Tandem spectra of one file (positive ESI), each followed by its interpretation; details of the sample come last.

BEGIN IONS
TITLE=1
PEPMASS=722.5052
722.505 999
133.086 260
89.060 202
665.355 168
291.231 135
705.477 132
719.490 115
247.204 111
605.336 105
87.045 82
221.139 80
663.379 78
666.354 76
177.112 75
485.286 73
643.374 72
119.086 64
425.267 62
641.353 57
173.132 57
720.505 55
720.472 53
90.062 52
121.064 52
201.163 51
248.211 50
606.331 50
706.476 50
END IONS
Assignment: Tentatively CCCCCCCCCc1ccc(OCCOCCOCCOCCOCCOCCOCCOCCOCCOCCOCCO)cc1 (C37H68O12, [M+NH4]+). RT 6.4 min.

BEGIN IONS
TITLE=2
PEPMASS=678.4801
678.477 999 C35H68NO11+ precursor
133.085 273 C6H13O3+
89.059 195 C4H9O2+
661.450 180 C35H65O11+ loss of NH3
283.263 126 C18H35O2+
291.229 118
662.453 111
121.064 110 C8H9O+
247.206 108 C17H27O+
675.458 93
676.459 93
177.112 82 C8H17O4+
87.043 72
597.326 68
256.218 60 C19H28+•
85.100 56
265.245 55
273.220 54 C19H29O+
135.118 53
292.232 45
210.122 40
675.376 39
248.208 38
171.140 36
147.079 35 C10H11O+
284.271 33
103.038 32
243.117 32 C19H15+
END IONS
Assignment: Ion C35H68NO11+, likely [M+NH4]+ of C35H64O11; structure open. Class: Phenol ethers. RT 6.4 min.
Candidates for C35H64O11 [M+NH4]+, with the chance of each: 0.47 CCCCCCCCCc1ccc(OCCOCCOCCOCCOCCOCCOCCOCCOCCOCCO)cc1 | 0.03 CCCCCCCCCc1ccccc1OCCOCCOCCOCCOCCOCCOCCOCCOCCOCCO | 0.50 none of these

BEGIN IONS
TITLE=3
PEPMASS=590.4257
590.427 999 C31H60NO9+ precursor
573.403 357
133.086 201
89.060 138
291.233 121 C19H31O2+
574.408 120
177.113 97
247.205 55 C17H27O+
121.064 52 C8H9O+
447.252 43
175.101 41
131.068 41
587.367 39
575.417 38
165.090 35 C10H13O2+
87.043 33 C4H7O2+
166.089 33
103.039 32 C4H7O3+
448.266 32
85.102 31
147.079 31
587.422 30
191.106 26 C12H15O2+
188.101 25
377.749 25
461.242 25
193.120 23
219.123 23 C10H19O5+
END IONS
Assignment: Ion C31H60NO9+, likely [M+NH4]+ of C31H56O9; structure open. RT 6.4 min.
Candidates for C31H56O9 [M+NH4]+, with the chance of each: 0.19 CCCCCCC(C)(C)c1ccc(OCCOCCOCCOCCOCCOCCOCCOCCO)cc1 | 0.18 CCCCCCCCCc1ccc(OCCOCCOCCOCCOCCOCCOCCOCCO)cc1 | 0.63 none of these

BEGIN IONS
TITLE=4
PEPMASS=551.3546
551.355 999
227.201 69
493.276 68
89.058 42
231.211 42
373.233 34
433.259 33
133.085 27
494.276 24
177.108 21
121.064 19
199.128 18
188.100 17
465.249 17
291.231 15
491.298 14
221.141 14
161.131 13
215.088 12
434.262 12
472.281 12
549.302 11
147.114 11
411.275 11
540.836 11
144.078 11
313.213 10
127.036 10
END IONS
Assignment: Best ion formula, uncertain: C31H51O8+. A better scan would help confirm this. RT 6.4 min.

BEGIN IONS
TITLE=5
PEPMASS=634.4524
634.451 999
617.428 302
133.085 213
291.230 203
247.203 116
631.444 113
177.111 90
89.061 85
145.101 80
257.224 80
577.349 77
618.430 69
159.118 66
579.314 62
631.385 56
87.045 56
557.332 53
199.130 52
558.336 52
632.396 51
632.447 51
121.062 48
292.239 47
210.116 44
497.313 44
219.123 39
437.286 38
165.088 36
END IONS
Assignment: Tentatively Nonoxynol-9, CCCCCCCCCc1ccc(OCCOCCOCCOCCOCCOCCOCCOCCOCCO)cc1 (C33H60O10, [M+NH4]+). RT 6.4 min.

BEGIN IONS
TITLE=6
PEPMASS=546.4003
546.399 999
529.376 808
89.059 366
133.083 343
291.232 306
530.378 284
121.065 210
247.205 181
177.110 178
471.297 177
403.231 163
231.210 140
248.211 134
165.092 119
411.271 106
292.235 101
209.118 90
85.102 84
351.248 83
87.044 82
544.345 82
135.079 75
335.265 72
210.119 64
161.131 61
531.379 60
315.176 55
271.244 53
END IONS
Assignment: Best ion formula, uncertain: C29H56NO8+. RT 6.4 min.

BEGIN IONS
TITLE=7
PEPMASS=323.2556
323.257 999 C18H36NaO3+ precursor
283.264 386 C18H35O2+ loss of HNaO
265.251 180
266.251 115
284.266 89
135.116 74 C10H15+
157.122 73 C9H17O2+
177.166 72
111.119 68
227.199 64 C14H27O2+ loss of C4H9NaO
195.171 63 C11H24NaO+
185.149 62
199.168 57 C12H23O2+
247.236 54
181.158 51 C12H21O+
139.112 49 C9H15O+
186.160 45
116.081 44
85.100 43
153.128 42 C10H17O+
109.099 39
97.065 38 C6H9O+
208.998 38
178.166 36
121.105 34
82.072 33
141.162 33
169.156 31
END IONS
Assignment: Best ion formula, uncertain: C18H36NaO3+. RT 6.5 min.

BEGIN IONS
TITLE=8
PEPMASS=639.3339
639.335 999 C31H52NaO12+ precursor
579.316 209
637.361 205
519.295 89 C29H43O8+
580.319 76
577.334 60 C30H50NaO9+ loss of CH2O3
399.241 58
459.272 53 C25H40NaO6+
133.085 45 C6H13O3+
257.225 43 C19H29+
119.084 42
520.296 30
460.277 29 C25H41NaO6+•
339.230 28
341.287 26
400.247 26
89.059 25 C4H9O2+
397.270 23 C24H38NaO3+
357.230 23
227.202 23
340.226 22 C19H32O5+•
201.162 20 C15H21+
517.312 20
518.316 20
165.090 18
457.293 18
105.069 17 C8H9+
243.286 16
END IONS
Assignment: Best ion formula, uncertain: C31H52NaO12+. A better scan would help confirm this. RT 6.5 min.

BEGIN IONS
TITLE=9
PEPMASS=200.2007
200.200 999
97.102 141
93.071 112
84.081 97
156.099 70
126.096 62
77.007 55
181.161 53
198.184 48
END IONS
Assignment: Best ion formula, uncertain: C12H26NO+. RT 6.5 min.

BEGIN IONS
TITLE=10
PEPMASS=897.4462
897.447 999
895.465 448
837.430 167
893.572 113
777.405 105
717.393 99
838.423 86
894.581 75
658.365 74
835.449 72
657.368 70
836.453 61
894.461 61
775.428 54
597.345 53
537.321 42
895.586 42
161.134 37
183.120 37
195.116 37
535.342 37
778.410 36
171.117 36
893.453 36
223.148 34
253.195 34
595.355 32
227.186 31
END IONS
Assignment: Best ion formula, uncertain: C43H70NaO18+. A better scan would help confirm this. RT 6.5 min.

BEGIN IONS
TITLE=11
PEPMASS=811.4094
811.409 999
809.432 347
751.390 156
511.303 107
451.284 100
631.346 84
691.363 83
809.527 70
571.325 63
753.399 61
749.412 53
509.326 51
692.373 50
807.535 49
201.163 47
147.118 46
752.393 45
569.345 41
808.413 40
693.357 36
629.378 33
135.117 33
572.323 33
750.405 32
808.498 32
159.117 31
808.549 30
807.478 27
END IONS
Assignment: Best ion formula, uncertain: C39H64NaO16+. A better scan would help confirm this. RT 6.5 min.

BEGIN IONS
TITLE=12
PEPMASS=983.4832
983.487 999 C47H76NaO20+ precursor
981.503 431
923.465 149 C47H71O18+ loss of H5NaO2
981.637 118
683.384 94
743.405 83
681.399 81
924.476 68
863.458 62
199.152 53
865.433 53
131.084 50 C10H11+
623.370 50
924.429 46 C44H69NaO19+•
563.335 45 C33H48NaO6+
803.420 44 C41H64NaO14+
741.415 43 C40H62NaO11+
802.428 43
159.112 39
864.440 38
744.406 37
804.450 37
861.457 37
156.091 36
621.395 36
117.069 34
980.487 33
211.145 32
END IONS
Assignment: Best ion formula, uncertain: C47H76NaO20+. RT 6.6 min.

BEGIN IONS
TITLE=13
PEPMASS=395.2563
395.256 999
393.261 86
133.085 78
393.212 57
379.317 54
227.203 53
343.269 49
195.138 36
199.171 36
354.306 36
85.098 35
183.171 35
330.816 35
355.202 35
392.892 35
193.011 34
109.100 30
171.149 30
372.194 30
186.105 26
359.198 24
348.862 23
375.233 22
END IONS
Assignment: The ion is C24H36NaO3+. Another ion of the same compound would help confirm this. RT 6.6 min.

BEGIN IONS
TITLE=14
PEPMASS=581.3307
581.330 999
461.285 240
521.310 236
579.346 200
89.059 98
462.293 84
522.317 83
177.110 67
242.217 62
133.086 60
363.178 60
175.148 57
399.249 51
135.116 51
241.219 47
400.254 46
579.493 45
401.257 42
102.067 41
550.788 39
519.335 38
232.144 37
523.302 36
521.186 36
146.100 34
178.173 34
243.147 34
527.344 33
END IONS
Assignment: Best ion formula, uncertain: C31H49O10+. A better scan would help confirm this. RT 6.6 min.

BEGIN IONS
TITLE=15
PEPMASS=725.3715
725.372 999 C35H58NaO14+ precursor
723.392 296
665.354 238 C35H53O12+ loss of H5NaO2
605.337 110
666.355 92
283.247 73
545.311 73
663.373 65 C34H56NaO11+ loss of CH2O3
133.102 62
485.288 61 C27H42NaO6+
425.266 49 C25H38NaO4+
603.359 48 C27H55O14+
117.068 46
227.200 45 C14H27O2+
486.290 44
483.307 41 C28H44NaO5+
543.328 40
664.365 40
722.489 40
201.171 30
121.103 28
109.101 28 C8H13+
427.253 27 C19H39O10+
145.107 26
157.102 25
606.334 25
173.131 24 C13H17+
546.314 24
END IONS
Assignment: Best ion formula, uncertain: C35H58NaO14+. A better scan would help confirm this. RT 6.6 min.

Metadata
Species: Homo sapiens
Instrument: maXis impact HD
Material: stool (fecal swab)
Method: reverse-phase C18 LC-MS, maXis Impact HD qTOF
Extract: 90% ethanol-water
Dataset: American Gut Phase 1 - Metabolomics
Tags: human, stool, fecal, metabolome
Accession: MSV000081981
